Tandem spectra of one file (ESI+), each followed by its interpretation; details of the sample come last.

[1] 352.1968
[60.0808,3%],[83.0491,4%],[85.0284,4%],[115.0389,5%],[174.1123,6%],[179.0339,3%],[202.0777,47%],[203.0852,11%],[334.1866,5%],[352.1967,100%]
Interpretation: Tentative composition C15H30NO8+. The call may need more than this one scan. RT = 59 s

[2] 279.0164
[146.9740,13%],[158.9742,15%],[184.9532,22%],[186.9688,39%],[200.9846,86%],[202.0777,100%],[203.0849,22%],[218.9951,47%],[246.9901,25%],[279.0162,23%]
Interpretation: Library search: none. No confident formula. Mass differences fit CH4O to 246.9901, C2H4O2 to 218.9951, C5H8O4 to 146.9740. RT = 60 s

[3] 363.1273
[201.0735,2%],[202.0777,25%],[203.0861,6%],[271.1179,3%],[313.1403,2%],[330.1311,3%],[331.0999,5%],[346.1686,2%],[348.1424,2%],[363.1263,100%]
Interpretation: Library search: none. No confident formula. Mass differences fit CH4O to 331.0999. RT = 60 s

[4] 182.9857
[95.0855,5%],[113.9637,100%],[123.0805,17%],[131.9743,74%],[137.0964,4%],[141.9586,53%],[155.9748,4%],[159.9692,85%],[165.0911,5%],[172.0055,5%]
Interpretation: Reads as inorganic or metal-containing ion. A better scan would help confirm this. Estimated probability 0.77. RT = 62 s

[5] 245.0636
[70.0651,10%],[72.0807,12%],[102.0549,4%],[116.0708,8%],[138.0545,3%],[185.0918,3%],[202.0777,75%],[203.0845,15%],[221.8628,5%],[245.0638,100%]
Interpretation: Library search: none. No confident formula. Fragments with one fitting formula: 102.0549 C4H8NO2+, 70.0651 C4H8N+. RT = 62 s

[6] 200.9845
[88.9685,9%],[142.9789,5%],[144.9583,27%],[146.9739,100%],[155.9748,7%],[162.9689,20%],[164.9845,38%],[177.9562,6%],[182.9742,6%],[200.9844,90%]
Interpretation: Reads as inorganic or metal-containing ion. Estimated probability 0.80. RT = 63 s

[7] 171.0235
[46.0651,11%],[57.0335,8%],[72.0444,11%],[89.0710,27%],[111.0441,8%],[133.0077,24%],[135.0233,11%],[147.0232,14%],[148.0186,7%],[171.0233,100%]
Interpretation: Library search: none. No confident formula. Fragments with one fitting formula: 111.0441 C6H7O2+, 72.0444 C3H6NO+, 57.0335 C3H5O+. RT = 64 s

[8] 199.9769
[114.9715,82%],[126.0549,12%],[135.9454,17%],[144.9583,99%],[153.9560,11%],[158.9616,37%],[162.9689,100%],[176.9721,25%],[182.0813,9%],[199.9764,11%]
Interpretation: Reads as inorganic or metal-containing ion. Estimated probability 0.65. RT = 64 s

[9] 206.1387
[98.0600,38%] C5H8NO+,[112.0756,12%] C6H10NO+ (C3H10O3 lost),[114.0550,13%],[116.0706,18%] C5H10NO2+ (C4H10O2 lost),[142.0863,34%] C7H12NO2+ (C2H8O2 lost),[156.0656,26%],[174.0759,11%],[174.1125,55%] C8H16NO3+ (CH4O lost),[202.0777,41%],[206.1377,100%] precursor
Interpretation: Ion C9H20NO4+, likely [M+H]+ of C9H19NO4; structure open. Estimated probability 0.85. RT = 64 s

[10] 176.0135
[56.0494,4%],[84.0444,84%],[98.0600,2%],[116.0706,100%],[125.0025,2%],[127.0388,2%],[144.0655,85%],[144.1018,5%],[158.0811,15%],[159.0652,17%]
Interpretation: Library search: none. No confident formula. Fragments with one fitting formula: 84.0444 C4H6NO+. RT = 66 s

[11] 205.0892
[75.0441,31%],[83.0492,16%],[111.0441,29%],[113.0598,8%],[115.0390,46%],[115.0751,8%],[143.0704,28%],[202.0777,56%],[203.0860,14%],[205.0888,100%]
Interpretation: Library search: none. No confident formula. Fragments with one fitting formula: 143.0704 C7H11O3+, 115.0751 C6H11O2+, 115.0390 C5H7O3+, 113.0598 C6H9O2+, 83.0492 C5H7O+, 75.0441 C3H7O2+. RT = 66 s

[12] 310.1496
[74.0600,22%] C3H8NO+,[103.0389,25%] C4H7O3+,[130.0863,16%] C6H12NO2+,[144.0655,15%] C6H10NO3+,[148.0968,39%] C6H14NO3+,[158.0812,75%] C7H12NO3+,[202.0777,100%],[203.0814,16%],[218.1023,65%] C9H16NO5+ (C3H8O3 lost),[310.1484,75%] precursor
Interpretation: Ion C12H24NO8+, likely [M+H]+ of C12H23NO8; structure open. Estimated probability 0.89. RT = 66 s

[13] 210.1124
[130.0079,2%],[136.0757,26%] C8H10NO+ (C3H6O2 lost),[137.0835,1%],[148.0187,2%],[150.0548,1%] C8H8NO2+ (C3H8O lost),[186.9655,1%],[192.1016,5%] C11H14NO2+ (H2O lost),[202.0777,27%],[203.0846,5%],[210.1124,100%] precursor
Interpretation: Tentative composition C11H16NO3+. Estimated probability 0.67. RT = 67 s

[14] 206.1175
[59.0492,6%] C3H7O+,[75.0441,10%] C3H7O2+,[98.0600,29%] C5H8NO+,[101.0596,8%] C5H9O2+,[116.0705,16%] C5H10NO2+ (C7H6 lost),[142.0862,33%] C7H12NO2+ (C5H4 lost),[174.1125,46%],[202.0777,31%],[203.0838,7%],[206.1179,100%] precursor
Interpretation: Ion C12H16NO2+, likely [M+H]+ of C12H15NO2; structure open. Estimated probability 0.82. RT = 67 s

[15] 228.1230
[88.0393,6%] C3H6NO2+,[122.0965,16%] C8H12N+,[126.0550,7%] C6H8NO2+,[163.9404,8%],[168.1019,49%] C9H14NO2+ (C2H4O2 lost),[181.9506,6%],[186.9565,6%],[202.0777,48%],[203.0855,11%],[228.1229,100%] precursor
Interpretation: Ion C11H18NO4+, likely [M+H]+ of C11H17NO4; structure open. Estimated probability 0.75. RT = 68 s

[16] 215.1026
[60.0444,7%] C2H6NO+,[70.0651,11%] C4H8N+,[97.0284,12%] C5H5O2+,[114.0549,39%] C5H8NO2+,[126.0550,44%] C6H8NO2+ (C3H7NO2 lost),[141.0659,14%] C6H9N2O2+ (C3H6O2 lost),[156.0655,77%] C7H10NO3+ (C2H5NO lost),[202.0777,100%],[203.0851,23%],[215.1030,27%] precursor
Interpretation: Tentative composition C9H15N2O4+. The call may need more than this one scan. Estimated probability 0.83. RT = 69 s

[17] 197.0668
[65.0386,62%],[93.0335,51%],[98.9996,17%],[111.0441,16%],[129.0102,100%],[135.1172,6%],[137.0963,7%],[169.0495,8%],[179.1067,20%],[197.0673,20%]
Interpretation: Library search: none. No confident formula. Fragments with one fitting formula: 169.0495 C8H9O4+, 93.0335 C6H5O+, 65.0386 C5H5+. RT = 70 s

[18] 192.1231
[74.0600,21%] C3H8NO+,[97.0648,16%] C6H9O+ (C2H9NO3 lost),[99.0440,100%] C5H7O2+ (C3H11NO2 lost),[104.0705,19%] C4H10NO2+ (C4H8O2 lost),[113.0596,18%] C6H9O2+ (C2H9NO2 lost),[118.0863,39%] C5H12NO2+ (C3H6O2 lost),[130.0134,21%],[143.0702,31%] C7H11O3+ (CH7NO lost),[160.0968,32%] C7H14NO3+ (CH4O lost),[192.1232,96%] precursor
Interpretation: Ion C8H18NO4+, likely [M+H]+ of C8H17NO4; structure open. Estimated probability 0.87. RT = 70 s

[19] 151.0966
[45.0335,62%] C2H5O+,[59.0491,7%] C3H7O+ (C3H8O3 lost),[89.0597,100%] C4H9O2+ (*CCOCCO),[105.0700,4%],[107.0703,4%] C4H11O3+ (C2H4O lost),[123.0804,6%],[128.0193,29%],[133.0860,4%],[146.0298,9%],[151.0965,15%] precursor
Interpretation: [M+H]+ of C6H14O4, probably Triethylene glycol, OCCOCCOCCO. Likely class: Organooxygen compounds. Estimated probability 0.77. RT = 70 s.
Chance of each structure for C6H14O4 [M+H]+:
Triethylene glycol, OCCOCCOCCO (0.77)
not listed (0.23)

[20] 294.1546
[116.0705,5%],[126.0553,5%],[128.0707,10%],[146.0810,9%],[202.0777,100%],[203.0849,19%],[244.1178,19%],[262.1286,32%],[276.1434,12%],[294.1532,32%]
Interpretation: Tentative composition C12H24NO7+. RT = 71 s

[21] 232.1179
[98.0600,37%] C5H8NO+,[111.0441,49%] C6H7O2+,[113.0597,25%] C6H9O2+,[140.0706,68%] C7H10NO2+ (C3H8O3 lost),[141.0547,28%] C7H9O3+ (C3H9NO2 lost),[172.0969,26%] C8H14NO3+ (C2H4O2 lost),[182.0811,17%] C9H12NO3+ (CH6O2 lost),[200.0916,22%] C9H14NO4+ (CH4O lost),[202.0777,98%],[232.1180,100%] precursor
Interpretation: Composition C10H18NO5+; not identified further. Estimated probability 1.00. RT = 71 s

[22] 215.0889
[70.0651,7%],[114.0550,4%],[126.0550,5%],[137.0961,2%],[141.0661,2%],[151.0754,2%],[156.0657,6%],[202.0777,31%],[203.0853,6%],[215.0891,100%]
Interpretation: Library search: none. No confident formula. Fragments with one fitting formula: 156.0657 C7H10NO3+, 141.0661 C6H9N2O2+, 70.0651 C4H8N+. RT = 72 s

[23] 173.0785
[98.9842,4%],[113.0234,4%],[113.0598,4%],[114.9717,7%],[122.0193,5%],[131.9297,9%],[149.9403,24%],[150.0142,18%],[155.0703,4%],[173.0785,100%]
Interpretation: Tentative composition C6H14NaO4+. RT = 73 s

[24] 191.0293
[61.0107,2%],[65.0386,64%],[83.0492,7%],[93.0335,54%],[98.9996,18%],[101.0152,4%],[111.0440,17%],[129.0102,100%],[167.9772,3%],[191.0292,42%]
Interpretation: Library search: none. No confident formula. Fragments with one fitting formula: 65.0386 C5H5+. RT = 74 s

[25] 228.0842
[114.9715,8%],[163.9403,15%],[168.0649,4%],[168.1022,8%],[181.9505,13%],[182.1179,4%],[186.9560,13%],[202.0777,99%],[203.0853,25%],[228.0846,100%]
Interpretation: Composition C8H15NNaO5+; not identified further. Another ion of the same compound would help confirm this. RT = 74 s

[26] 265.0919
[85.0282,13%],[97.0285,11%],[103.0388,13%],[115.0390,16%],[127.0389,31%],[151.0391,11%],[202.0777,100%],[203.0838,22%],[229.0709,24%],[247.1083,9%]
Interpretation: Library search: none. No confident formula. Mass differences fit 2 H2O to 229.0709, C6H10O5 to 103.0388, C6H12O6 to 85.0282. Fragments with one fitting formula: 127.0389 C6H7O3+, 115.0390 C5H7O3+, 103.0388 C4H7O3+, 97.0285 C5H5O2+, 85.0282 C4H5O2+. RT = 75 s

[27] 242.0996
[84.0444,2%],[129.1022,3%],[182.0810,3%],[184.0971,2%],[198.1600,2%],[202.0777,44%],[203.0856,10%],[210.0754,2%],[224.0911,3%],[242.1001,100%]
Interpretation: Composition C9H17NNaO5+; not identified further. Another ion of the same compound would help confirm this. RT = 75 s

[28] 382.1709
[98.0602,7%] C5H8NO+,[126.0551,35%] C6H8NO2+,[138.0550,83%] C7H8NO2+,[144.0656,30%] C6H10NO3+,[168.0655,41%] C8H10NO3+,[186.0760,54%] C8H12NO4+,[202.0777,83%],[203.0836,14%],[204.0867,100%] C8H14NO5+,[359.0257,6%]
Interpretation: Tentative composition C15H28NO10+. Estimated probability 0.61. RT = 75 s.
Chance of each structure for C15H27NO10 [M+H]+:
alpha-Fucp-(1->3)-GlcpNAcOMe, COC1OC(CO)C(O)C(OC2OC(C)C(O)C(O)C2O)C1NC(C)=O (0.26)
COC1OC(CO)C(OC2OC(C)C(O)C(O)C2O)C(O)C1NC(C)=O (0.06)
COC1OC(COC2OC(C)C(O)C(O)C2O)C(O)C(O)C1NC(C)=O (0.04)
not listed (0.64)

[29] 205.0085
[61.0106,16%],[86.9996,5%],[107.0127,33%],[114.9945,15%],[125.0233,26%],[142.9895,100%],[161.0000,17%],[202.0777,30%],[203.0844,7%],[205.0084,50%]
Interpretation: Reads as calcium adduct ion (CaC5H11NO3S+). Estimated probability 0.60. RT = 76 s

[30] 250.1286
[126.0550,21%] C6H8NO2+,[138.0550,34%] C7H8NO2+,[140.0708,13%] C7H10NO2+,[168.0655,21%] C8H10NO3+ (C2H10O3 lost),[182.0812,15%] C9H12NO3+ (CH8O3 lost),[200.0919,34%] C9H14NO4+ (CH6O2 lost),[202.0777,100%],[203.0850,24%],[218.1024,40%] C9H16NO5+ (CH4O lost),[250.1277,17%] precursor
Interpretation: Ion C10H20NO6+, likely [M+H]+ of C10H19NO6; structure open. Likely class: Organooxygen compounds. Estimated probability 0.94. RT = 76 s.
Chance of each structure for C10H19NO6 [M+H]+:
COCC1OC(OC)C(NC(C)=O)C(O)C1O (0.08)
COC1OC(CO)C(OC)C(O)C1NC(C)=O (0.07)
not listed (0.85)

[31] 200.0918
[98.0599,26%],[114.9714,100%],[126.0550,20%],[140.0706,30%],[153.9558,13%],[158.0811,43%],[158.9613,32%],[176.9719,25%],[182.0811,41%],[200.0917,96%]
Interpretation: Composition C9H14NO4+; not identified further. RT = 77 s

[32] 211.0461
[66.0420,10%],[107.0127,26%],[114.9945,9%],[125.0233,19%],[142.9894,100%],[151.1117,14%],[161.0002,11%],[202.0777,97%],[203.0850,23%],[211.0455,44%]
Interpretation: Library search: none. No confident formula. RT = 77 s

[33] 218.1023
[99.0440,36%] C5H7O2+,[126.0549,66%] C6H8NO2+ (C3H8O3 lost),[138.0550,89%] C7H8NO2+ (C2H8O3 lost),[140.0706,31%] C7H10NO2+ (C2H6O3 lost),[158.0811,31%] C7H12NO3+ (C2H4O2 lost),[168.0655,28%] C8H10NO3+ (CH6O2 lost),[182.0816,27%] C9H12NO3+ (2 H2O lost),[200.0918,35%] C9H14NO4+ (H2O lost),[202.0777,100%],[218.1026,52%] precursor
Interpretation: Composition C9H16NO5+; not identified further. Estimated probability 1.00. RT = 77 s

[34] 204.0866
[84.0443,18%] C4H6NO+,[126.0548,65%] C6H8NO2+ (C2H6O3 lost),[128.0707,18%] C6H10NO2+ (C2H4O3 lost),[138.0549,82%] C7H8NO2+ (CH6O3 lost),[144.0654,31%] C6H10NO3+ (C2H4O2 lost),[149.9607,16%],[168.0655,27%] C8H10NO3+ (2 H2O lost),[186.0762,23%] C8H12NO4+ (H2O lost),[202.0777,100%],[204.0872,74%] precursor
Interpretation: Composition C8H14NO5+; not identified further. Estimated probability 1.00. RT = 78 s

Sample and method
Listed for the study as a whole: Synechococcus, environmental samples
Acquired on: Orbitrap Exploris 480
Sample: material: DOM extract with medium algal extract (15 ug); method: Pos mode, MS2, Orbitrap Exploris 480, C18
Data set: DOM Interlab Ring Trial LCMS - Lab 26
